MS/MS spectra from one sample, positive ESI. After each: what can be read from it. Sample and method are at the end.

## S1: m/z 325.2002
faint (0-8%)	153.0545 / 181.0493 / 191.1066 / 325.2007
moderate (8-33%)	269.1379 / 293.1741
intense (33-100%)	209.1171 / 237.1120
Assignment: C18H29O5+; most likely C18H28O5 as [M+H]+. No structure assigned. Confidence 0.84. It comes off at 4.9 min.
Assigned peaks: 325.2007 precursor; 293.1741 C17H25O4+; 269.1379 C14H21O5+; 237.1120 C13H17O4+; 209.1171 C12H17O3+; 191.1066 C12H15O2+; 181.0493 C9H9O4+; 153.0545 C8H9O3+

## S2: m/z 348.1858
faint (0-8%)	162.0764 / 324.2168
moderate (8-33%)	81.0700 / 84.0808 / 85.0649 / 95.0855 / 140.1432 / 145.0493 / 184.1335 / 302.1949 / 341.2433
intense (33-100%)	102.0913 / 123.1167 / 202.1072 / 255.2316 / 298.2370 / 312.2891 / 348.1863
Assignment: Fragments with one fitting formula: 140.1432 C9H18N+, 123.1167 C9H15+, 95.0855 C7H11+, 84.0808 C5H10N+, 81.0700 C6H9+. No formula scored well. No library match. It comes off at 4.9 min.

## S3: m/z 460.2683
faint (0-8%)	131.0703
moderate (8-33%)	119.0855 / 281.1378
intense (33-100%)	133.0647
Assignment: Tentative composition C26H38NO6+. Confidence 0.84. It comes off at 5.0 min.
Assigned peaks: 281.1378 C15H21O5+; 133.0647 C9H9O+; 131.0703 C6H11O3+; 119.0855 C9H11+

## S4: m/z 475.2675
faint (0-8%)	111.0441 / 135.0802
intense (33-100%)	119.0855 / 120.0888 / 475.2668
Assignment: Tentative composition C25H40NaO7+. This ion alone may not settle the call. Confidence 0.53. It comes off at 5.0 min.
Assigned peaks: 475.2668 precursor; 135.0802 C9H11O+; 119.0855 C9H11+; 111.0441 C6H7O2+

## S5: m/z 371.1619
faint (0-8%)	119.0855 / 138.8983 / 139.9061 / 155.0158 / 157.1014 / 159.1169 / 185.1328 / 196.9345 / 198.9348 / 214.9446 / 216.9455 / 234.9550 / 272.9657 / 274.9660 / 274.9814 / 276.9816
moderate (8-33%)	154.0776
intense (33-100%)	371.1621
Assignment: Likely siloxane background ion. A better scan would help confirm this. Confidence 0.93. It comes off at 4.8 min.

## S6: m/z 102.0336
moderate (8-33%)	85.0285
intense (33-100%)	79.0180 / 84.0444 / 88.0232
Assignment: No formula scored well. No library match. It comes off at 4.9 min.

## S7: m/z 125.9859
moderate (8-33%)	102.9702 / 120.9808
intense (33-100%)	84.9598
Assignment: Reads as calcium adduct ion (CaC3H4NO2+). Confidence 0.65. It comes off at 4.9 min.

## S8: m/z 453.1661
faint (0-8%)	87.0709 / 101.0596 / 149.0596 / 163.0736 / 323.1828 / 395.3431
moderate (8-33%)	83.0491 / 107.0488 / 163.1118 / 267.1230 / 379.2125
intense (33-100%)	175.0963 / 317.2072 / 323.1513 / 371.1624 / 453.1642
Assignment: C24H30KO6+; most likely C24H30O6 as [M+K]+. No structure assigned. This ion alone may not settle the call. Confidence 0.79. It comes off at 5.0 min.
Assigned peaks: 453.1642 precursor; 371.1624 C20H28KO4+; 267.1230 C14H19O5+; 175.0963 C8H15O4+; 163.1118 C11H15O+; 149.0596 C9H9O2+; 107.0488 C7H7O+; 101.0596 C5H9O2+; 83.0491 C5H7O+

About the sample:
Source: Homo sapiens
Instrument: Q Exactive
Study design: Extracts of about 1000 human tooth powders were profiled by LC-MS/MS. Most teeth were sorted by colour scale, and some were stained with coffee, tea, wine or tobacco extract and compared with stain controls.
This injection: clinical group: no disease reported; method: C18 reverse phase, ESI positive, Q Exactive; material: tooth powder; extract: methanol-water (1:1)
Data set: phase2 1000 teeth
Keywords: Teeth, Stains
Repository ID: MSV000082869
